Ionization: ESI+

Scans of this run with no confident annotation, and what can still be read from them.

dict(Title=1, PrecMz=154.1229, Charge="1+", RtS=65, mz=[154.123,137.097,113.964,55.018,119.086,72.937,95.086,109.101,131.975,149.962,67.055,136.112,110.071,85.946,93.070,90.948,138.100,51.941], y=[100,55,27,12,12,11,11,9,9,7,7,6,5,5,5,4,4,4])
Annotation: Likely gabapentin, NCC1(CC(=O)O)CCCCC1 (C9H17NO2, [M+H-H2O]+). Estimated probability 0.76.
Peak formulas, by exact mass: 55.018: C3H3O+ (C6H13N lost); 67.055: C5H7+ (C4H9NO lost); 93.070: C7H9+ (C2H7NO lost); 95.086: C7H11+ (C2H5NO lost); 109.101: C8H13+ (CH3NO lost); 119.086: C9H11+ (H2O + NH3 lost); 136.112: C9H14N+ (H2O lost); 137.097: C9H13O+ (NH3 lost); 154.123: precursor
Candidates for C9H17NO2 [M+H-H2O]+, with the chance of each: gabapentin, NCC1(CC(=O)O)CCCCC1: 76%; other: 24%

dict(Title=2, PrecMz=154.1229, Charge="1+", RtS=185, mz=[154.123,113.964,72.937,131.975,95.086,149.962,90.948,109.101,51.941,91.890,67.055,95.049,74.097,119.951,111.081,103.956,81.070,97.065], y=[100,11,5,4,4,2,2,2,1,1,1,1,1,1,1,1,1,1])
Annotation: Likely inorganic or metal-containing ion. Estimated probability 0.80.

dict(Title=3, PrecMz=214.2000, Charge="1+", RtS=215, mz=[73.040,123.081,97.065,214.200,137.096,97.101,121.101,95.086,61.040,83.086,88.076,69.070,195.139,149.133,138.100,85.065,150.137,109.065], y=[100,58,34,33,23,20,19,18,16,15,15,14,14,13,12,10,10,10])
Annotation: Ion C12H25N2O+, likely [M+H]+ of C12H24N2O; structure open. The selected precursor is its M+1 isotope peak. Estimated probability 0.70.

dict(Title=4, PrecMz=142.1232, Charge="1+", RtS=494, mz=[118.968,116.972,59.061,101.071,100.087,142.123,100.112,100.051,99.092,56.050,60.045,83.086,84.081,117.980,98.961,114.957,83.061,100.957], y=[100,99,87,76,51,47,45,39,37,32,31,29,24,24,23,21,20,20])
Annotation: Ion formula probably C8H16NO+. The call may need more than this one scan. Some main peaks are unassigned, so the spectrum may be mixed.
